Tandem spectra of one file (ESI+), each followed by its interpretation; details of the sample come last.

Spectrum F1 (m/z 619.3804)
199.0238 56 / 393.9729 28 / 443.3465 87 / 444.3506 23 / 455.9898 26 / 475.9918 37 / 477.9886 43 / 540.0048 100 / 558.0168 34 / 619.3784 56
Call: Ion formula probably C33H56NaO9+. Some main peaks are unassigned, so the spectrum may be mixed. tR 5.7 min.

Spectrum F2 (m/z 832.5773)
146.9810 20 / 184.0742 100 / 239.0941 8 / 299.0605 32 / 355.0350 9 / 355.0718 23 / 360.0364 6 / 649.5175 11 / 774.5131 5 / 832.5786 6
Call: Tentatively the lipid PC 40:7 (C48H82NO8P, [M+H]+). Confidence 0.68. tR 6.5 min.
Fragment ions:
- 774.5131: C44H73NO8P+ (C4H10 lost)
- 832.5786: C48H83NO8P+ precursor

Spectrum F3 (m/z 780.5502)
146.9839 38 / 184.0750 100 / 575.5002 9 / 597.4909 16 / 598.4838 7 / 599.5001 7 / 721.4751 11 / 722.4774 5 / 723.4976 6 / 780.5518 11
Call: Ion formula probably C42H80NNaO8P+. Class: Glycerophospholipids. Confidence 0.62. tR 7.2 min.
Fragment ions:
- 146.9839: C4H4O4P+
- 184.0750: C12H10NO+
- 597.4909: C39H65O4+ (C3H15NNaO4P lost)
- 721.4751: C39H71NaO8P+ (C3H9N lost)
- 723.4976: C39H73NaO8P+ (C3H7N lost)
- 780.5518: C42H80NNaO8P+ precursor

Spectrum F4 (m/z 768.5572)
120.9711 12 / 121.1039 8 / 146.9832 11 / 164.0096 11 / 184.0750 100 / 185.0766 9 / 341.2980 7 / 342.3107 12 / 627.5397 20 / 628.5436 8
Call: Ion formula probably C43H79NO8P+. Confidence 0.84. tR 7.5 min.
Fragment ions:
- 146.9832: C4H4O4P+
- 164.0096: C4H7NO4P+
- 184.0750: C12H10NO+

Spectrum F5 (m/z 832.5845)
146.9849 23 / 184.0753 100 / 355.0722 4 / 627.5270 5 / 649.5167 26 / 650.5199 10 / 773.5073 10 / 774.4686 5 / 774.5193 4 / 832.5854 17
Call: Ion formula probably C46H84NNaO8P+. Class: Glycerophospholipids. Confidence 0.61. tR 7.6 min.
Fragment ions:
- 146.9849: C4H4O4P+
- 184.0753: C12H10NO+
- 773.5073: C43H75NaO8P+ (C3H9N lost)
- 832.5854: C46H84NNaO8P+ precursor

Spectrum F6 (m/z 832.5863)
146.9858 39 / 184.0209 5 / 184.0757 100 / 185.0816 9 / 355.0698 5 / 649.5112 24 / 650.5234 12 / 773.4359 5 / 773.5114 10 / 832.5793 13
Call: Ion formula probably C46H84NNaO8P+. Class: Glycerophospholipids. Confidence 0.61. tR 7.8 min.
Fragment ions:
- 184.0209: C5H7NNaO5+
- 184.0757: C12H10NO+
- 773.5114: C43H75NaO8P+ (C3H9N lost)
- 832.5793: C46H84NNaO8P+ precursor

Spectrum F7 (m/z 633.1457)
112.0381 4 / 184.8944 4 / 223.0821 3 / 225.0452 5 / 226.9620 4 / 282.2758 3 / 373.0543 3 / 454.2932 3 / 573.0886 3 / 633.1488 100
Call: Reads as siloxane background ion. This scan alone may not settle the call. Confidence 0.93. tR 8.1 min.

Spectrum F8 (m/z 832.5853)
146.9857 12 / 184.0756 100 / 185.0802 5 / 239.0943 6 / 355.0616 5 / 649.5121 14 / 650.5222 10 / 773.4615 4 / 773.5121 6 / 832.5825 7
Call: Probably PC 40:7, C48H82NO8P, as [M+H]+. Confidence 0.71. tR 8.3 min.
Fragment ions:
- 184.0756: C12H10NO+
- 773.5121: C45H74O8P+ (C3H9N lost)
- 832.5825: C48H83NO8P+ precursor

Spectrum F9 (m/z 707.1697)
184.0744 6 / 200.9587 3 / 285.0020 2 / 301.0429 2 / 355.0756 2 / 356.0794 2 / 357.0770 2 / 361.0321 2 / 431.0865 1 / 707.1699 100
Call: Reads as siloxane background ion. This scan alone may not settle the call. Confidence 0.93. tR 8.5 min.

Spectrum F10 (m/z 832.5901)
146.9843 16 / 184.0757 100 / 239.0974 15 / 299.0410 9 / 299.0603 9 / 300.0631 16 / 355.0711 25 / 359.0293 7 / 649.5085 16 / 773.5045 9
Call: Tentatively the lipid PC 40:7 (C48H82NO8P, [M+H]+). Confidence 0.59. tR 8.9 min.
Fragment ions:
- 146.9843: C4H4O4P+
- 184.0757: C12H10NO+
- 355.0711: C19H16O5P+
- 773.5045: C45H74O8P+ (C3H9N lost)

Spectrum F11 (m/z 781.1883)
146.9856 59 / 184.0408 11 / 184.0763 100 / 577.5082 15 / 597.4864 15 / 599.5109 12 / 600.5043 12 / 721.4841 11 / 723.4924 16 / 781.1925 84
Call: Reads as siloxane background ion. This scan alone may not settle the call. Confidence 0.93. tR 8.9 min.

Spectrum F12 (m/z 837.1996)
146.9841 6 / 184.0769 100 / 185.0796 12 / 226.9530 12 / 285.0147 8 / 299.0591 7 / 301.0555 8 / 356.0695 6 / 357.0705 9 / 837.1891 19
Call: Reads as siloxane background ion. This scan alone may not settle the call. Confidence 0.93. tR 9.0 min.

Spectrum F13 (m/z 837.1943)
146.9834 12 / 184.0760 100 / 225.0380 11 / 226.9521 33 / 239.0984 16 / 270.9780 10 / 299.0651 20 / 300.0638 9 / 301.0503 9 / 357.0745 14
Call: Reads as siloxane background ion. This scan alone may not settle the call. Confidence 0.90. tR 9.1 min.

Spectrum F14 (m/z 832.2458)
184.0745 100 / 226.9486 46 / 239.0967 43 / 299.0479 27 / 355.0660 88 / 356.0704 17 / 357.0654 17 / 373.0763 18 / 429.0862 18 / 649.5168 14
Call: Reads as siloxane background ion. This scan alone may not settle the call. Confidence 0.93. tR 9.1 min.

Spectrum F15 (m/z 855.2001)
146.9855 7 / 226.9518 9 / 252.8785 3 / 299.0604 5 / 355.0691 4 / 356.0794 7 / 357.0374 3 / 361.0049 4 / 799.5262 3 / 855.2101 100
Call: Reads as siloxane background ion. This scan alone may not settle the call. Confidence 0.93. tR 9.2 min.

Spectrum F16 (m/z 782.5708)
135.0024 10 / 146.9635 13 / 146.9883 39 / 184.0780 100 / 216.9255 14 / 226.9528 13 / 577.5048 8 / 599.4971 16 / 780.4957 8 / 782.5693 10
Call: Ion formula probably C44H81NO8P+. Some main peaks are unassigned, so the spectrum may be mixed. tR 9.3 min.

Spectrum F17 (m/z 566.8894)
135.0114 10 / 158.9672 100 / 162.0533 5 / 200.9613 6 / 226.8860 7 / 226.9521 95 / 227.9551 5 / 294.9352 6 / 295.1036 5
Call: Reads as salt cluster ion (C8O8F12Na5+). Confidence 0.86. tR 9.7 min.

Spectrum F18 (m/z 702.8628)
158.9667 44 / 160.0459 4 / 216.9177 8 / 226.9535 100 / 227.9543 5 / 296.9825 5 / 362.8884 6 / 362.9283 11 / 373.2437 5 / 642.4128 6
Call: Reads as salt cluster ion (C7H14O21P2Na9+). This scan alone may not settle the call. Confidence 0.74. tR 9.9 min.

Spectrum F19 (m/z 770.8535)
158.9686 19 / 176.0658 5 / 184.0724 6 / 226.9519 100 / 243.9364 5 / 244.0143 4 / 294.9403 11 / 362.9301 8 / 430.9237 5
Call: Reads as salt cluster ion (C11H7O18F6Na10+). Confidence 0.90. tR 10.0 min.

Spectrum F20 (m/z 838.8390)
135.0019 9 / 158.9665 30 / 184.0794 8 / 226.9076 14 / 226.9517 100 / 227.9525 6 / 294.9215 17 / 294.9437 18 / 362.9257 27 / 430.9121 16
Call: Reads as salt cluster ion (C12H8O20F6Na11+). Confidence 0.89. tR 10.1 min.

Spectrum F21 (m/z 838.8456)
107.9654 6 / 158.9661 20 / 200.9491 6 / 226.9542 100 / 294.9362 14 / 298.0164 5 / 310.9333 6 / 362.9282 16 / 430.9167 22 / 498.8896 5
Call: Reads as salt cluster ion (C12H8O20F6Na11+). Confidence 0.89. tR 10.2 min.

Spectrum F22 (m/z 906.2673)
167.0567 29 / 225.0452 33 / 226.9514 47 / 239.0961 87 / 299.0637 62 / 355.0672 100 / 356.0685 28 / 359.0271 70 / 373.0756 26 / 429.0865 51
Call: Reads as siloxane background ion. Confidence 0.95. tR 10.7 min.

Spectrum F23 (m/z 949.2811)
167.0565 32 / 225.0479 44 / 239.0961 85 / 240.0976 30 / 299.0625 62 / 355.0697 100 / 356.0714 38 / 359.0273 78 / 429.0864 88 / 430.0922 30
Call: Reads as siloxane background ion. Confidence 0.95. tR 10.8 min.

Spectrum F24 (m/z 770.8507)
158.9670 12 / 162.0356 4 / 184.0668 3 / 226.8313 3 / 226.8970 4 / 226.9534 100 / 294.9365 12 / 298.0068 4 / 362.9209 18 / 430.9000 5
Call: Reads as salt cluster ion (C11H7O18F6Na10+). Confidence 0.90. tR 10.8 min.

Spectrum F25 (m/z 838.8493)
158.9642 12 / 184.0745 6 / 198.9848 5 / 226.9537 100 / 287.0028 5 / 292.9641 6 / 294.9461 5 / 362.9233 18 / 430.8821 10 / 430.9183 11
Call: Reads as salt cluster ion (C12H8O20F6Na11+). Confidence 0.89. tR 10.9 min.

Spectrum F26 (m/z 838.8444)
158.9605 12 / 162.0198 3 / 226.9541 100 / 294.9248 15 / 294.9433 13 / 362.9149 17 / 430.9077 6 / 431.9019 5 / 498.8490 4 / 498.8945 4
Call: Reads as salt cluster ion (C12H8O20F6Na11+). This scan alone may not settle the call. Confidence 0.82. tR 12.1 min.

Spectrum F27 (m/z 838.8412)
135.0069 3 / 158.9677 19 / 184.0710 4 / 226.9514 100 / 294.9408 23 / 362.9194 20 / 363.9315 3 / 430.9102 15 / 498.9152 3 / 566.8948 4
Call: Reads as salt cluster ion (C12H8O20F6Na11+). Confidence 0.89. tR 12.1 min.

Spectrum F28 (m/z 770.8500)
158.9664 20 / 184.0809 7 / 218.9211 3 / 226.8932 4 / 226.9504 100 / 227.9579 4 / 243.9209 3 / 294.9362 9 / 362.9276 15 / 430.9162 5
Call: Reads as salt cluster ion (C11H7O18F6Na10+). Confidence 0.90. tR 12.1 min.

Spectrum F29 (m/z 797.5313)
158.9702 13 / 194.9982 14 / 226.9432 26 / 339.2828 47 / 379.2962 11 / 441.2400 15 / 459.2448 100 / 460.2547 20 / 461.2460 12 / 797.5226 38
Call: Ion formula probably C42H79NaO10P+. tR 12.1 min.
Fragment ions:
- 459.2448: C21H41NaO7P+
- 797.5226: C42H79NaO10P+ precursor

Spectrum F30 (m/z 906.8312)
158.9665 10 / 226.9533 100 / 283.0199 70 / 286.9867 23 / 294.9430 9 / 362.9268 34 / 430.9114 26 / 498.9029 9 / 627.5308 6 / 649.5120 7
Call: Reads as salt cluster ion (C13H13O26Na14+). This scan alone may not settle the call. Confidence 0.85. tR 12.2 min.

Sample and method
Source given for the study: animalia
Acquired on: maXis
Preparation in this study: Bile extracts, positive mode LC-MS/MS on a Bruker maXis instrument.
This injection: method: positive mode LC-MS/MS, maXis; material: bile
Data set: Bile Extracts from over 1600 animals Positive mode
Keywords: Bile Acids, Animals, Bile Salts
MassIVE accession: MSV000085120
